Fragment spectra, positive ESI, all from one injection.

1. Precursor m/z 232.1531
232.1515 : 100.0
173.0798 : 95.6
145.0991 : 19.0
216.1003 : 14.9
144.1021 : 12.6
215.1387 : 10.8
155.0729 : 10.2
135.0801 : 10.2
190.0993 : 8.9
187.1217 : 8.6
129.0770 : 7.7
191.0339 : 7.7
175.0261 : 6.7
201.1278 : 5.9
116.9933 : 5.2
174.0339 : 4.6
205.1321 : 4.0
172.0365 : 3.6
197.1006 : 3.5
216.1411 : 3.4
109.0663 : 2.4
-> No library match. Tentative formulas, best first: C11H22NO4+ (score 0.14, explains 26%). Losses from the precursor: C3H9N to 173.0798. RT = 4.7 min CE 16.

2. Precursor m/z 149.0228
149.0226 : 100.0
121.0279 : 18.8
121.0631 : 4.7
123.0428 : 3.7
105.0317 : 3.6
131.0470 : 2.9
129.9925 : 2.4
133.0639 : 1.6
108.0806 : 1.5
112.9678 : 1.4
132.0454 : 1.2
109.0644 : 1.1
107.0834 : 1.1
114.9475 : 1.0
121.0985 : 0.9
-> Composition C8H5O3+; not identified further. A better scan would help confirm this. (p = 0.96). RT = 4.7 min CE 9.
Assigned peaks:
m/z 149.0226 precursor
m/z 121.0279 C7H5O2+ (loss of CO)

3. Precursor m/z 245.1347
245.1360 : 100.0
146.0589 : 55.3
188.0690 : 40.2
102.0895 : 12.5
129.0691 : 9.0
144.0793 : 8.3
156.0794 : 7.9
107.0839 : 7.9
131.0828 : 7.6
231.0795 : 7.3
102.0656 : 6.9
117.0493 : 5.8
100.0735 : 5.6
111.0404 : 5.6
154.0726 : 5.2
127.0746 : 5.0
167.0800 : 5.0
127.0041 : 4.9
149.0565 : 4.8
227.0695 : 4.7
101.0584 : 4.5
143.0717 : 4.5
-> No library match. No confident formula. Low-mass fragments fit 129.0691 C10H9+, 102.0656 C3H8N3O+. RT = 4.7 min CE 17.

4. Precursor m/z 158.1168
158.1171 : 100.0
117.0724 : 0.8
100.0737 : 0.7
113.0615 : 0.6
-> Composition C8H16NO2+; not identified further. A better scan would help confirm this. RT = 4.8 min CE 10.

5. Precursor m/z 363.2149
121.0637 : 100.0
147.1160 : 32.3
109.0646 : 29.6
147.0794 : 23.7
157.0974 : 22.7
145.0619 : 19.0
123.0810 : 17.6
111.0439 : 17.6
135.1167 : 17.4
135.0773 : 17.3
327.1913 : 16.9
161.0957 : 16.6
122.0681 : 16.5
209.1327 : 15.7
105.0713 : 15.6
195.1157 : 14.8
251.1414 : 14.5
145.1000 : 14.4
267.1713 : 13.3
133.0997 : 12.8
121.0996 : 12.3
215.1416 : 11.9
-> Ion C21H31O5+, likely [M+H]+ of C21H30O5; structure open. Class: Steroids and steroid derivatives. (p = 0.99). RT = 4.8 min CE 27.
Assigned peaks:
m/z 251.1414 C18H19O+
m/z 215.1416 C15H19O+
m/z 195.1157 C15H15+
m/z 161.0957 C11H13O+
m/z 147.1160 C11H15+
m/z 147.0794 C10H11O+
m/z 145.1000 C11H13+
m/z 135.1167 C10H15+
m/z 133.0997 C10H13+
m/z 121.0996 C9H13+
m/z 121.0637 C8H9O+
m/z 111.0439 C6H7O2+
m/z 109.0646 C7H9O+
Possible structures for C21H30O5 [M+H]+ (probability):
CC12CCC(=O)C=C1CCC1C2C(=O)CC2(C)C1CCC2(O)C(O)CO, p=0.18
18-hydroxycorticosterone, CC12CCC(=O)C=C1CCC1C2C(O)CC2(CO)C(C(=O)CO)CCC12, p=0.08
6-Hydroxycorticosterone, CC12CCC(=O)C=C1C(O)CC1C2C(O)CC2(C)C(C(=O)CO)CCC12, p=0.03
CC1CC(=O)C=C2CCC3C(C(O)CC4(C)C3CCC4(O)C(=O)CO)C21, p=0.03
other, p=0.68

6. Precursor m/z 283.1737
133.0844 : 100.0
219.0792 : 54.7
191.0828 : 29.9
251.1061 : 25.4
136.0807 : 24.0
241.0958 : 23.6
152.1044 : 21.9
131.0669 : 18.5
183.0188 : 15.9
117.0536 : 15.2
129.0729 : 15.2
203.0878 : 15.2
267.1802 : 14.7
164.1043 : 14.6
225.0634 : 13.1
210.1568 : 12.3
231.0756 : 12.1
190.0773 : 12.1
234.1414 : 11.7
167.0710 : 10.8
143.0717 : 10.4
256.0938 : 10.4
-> Ion formula probably C12H27O7+. Much of the strong signal is not assigned to this ion. RT = 4.9 min CE 20.

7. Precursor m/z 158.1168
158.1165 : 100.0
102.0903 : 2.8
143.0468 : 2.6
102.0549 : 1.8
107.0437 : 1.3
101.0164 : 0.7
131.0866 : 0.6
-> Ion formula probably C8H16NO2+. RT = 4.9 min CE 10.

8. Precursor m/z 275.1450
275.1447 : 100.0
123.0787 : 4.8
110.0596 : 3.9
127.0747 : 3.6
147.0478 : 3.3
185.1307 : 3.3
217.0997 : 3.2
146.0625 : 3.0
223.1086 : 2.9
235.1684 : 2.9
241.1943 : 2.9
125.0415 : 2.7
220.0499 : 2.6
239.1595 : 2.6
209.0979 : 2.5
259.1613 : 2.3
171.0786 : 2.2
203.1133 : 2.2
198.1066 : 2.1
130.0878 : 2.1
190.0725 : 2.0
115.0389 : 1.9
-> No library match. No confident formula. RT = 5.0 min CE 20.

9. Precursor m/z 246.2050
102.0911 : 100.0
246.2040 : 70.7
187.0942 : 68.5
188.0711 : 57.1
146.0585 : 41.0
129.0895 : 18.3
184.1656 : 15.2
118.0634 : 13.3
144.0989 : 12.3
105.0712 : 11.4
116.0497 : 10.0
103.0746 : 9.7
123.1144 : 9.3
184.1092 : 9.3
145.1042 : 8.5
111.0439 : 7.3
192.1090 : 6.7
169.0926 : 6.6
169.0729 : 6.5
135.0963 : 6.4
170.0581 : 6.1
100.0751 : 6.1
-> Ion formula probably C13H28NO3+. The spectrum may be mixed. RT = 5.0 min CE 17.

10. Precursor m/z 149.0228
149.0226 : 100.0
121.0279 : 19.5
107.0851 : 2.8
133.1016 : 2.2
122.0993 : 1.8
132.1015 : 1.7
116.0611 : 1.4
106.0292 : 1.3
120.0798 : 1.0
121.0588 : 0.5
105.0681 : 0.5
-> Composition C8H5O3+; not identified further. A better scan would help confirm this. (p = 0.98). RT = 5.0 min CE 9.
Assigned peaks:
m/z 149.0226 precursor
m/z 121.0279 C7H5O2+ (loss of CO)

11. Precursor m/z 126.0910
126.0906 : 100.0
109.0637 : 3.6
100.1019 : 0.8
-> Composition C7H12NO+; not identified further. A better scan would help confirm this. (p = 0.92). RT = 5.0 min CE 8.
Assigned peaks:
m/z 126.0906 precursor
m/z 109.0637 C7H9O+ (loss of NH3)

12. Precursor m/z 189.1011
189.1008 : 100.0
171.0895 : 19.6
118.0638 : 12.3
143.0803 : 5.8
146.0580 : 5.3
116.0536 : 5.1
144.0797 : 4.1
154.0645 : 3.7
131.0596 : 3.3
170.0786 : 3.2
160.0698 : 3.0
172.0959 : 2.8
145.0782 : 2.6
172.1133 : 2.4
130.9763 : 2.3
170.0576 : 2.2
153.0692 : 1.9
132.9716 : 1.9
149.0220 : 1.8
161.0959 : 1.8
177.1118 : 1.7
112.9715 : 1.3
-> Ion formula probably C11H13N2O+. RT = 5.0 min CE 13.

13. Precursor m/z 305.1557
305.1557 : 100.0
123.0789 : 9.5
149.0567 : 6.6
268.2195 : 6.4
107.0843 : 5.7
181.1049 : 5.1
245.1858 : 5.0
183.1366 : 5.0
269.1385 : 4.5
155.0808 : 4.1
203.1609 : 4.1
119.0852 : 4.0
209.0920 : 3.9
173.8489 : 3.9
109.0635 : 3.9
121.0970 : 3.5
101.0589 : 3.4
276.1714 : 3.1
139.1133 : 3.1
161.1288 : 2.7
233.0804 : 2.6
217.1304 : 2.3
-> Ion formula probably C12H26NaO7+. This ion alone may not settle the call. RT = 5.0 min CE 22.

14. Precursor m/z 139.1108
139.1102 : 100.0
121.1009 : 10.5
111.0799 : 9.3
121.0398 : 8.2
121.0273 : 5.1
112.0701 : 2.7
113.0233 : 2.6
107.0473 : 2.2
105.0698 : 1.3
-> Ion C9H15O+, likely [M+H]+ of C9H14O; structure open. (p = 0.74). RT = 5.1 min CE 9.
Assigned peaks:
m/z 139.1102 precursor
m/z 121.1009 C9H13+ (loss of H2O)
m/z 111.0799 C7H11O+ (loss of C2H4)
m/z 105.0698 C8H9+ (loss of CH6O)
Possible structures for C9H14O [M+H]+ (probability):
Isophorone, CC1=CC(=O)CC(C)(C)C1, p=0.34
CC(=O)C1CC=C(C)CC1, p=0.04
2,5-bis(ethenyl)-2-methyloxolane, C=CC1CCC(C)(C=C)O1, p=0.03
other, p=0.59

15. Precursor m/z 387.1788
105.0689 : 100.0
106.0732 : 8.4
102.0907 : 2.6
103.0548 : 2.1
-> Tentatively Cc1ccc(C2OC3COC(c4ccc(C)cc4)OC3C(C(O)CO)O2)cc1 (C22H26O6, [M+H]+). A better scan would help confirm this. (p = 0.51). RT = 5.1 min CE 29.
Assigned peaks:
m/z 105.0689 C8H9+
Possible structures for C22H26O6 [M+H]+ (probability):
Cc1ccc(C2OC3COC(c4ccc(C)cc4)OC3C(C(O)CO)O2)cc1, p=0.51
Cc1ccc(C2OCC(C(O)C(O)C3COC(c4ccc(C)cc4)O3)O2)cc1, p=0.03
other, p=0.46

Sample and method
Sample origin: Homo sapiens
Instrument: Agilent 6550 QTOF
Method: RPLC positive mode
Clinical group: unexplained infertility
Material: follicular fluid
Sample: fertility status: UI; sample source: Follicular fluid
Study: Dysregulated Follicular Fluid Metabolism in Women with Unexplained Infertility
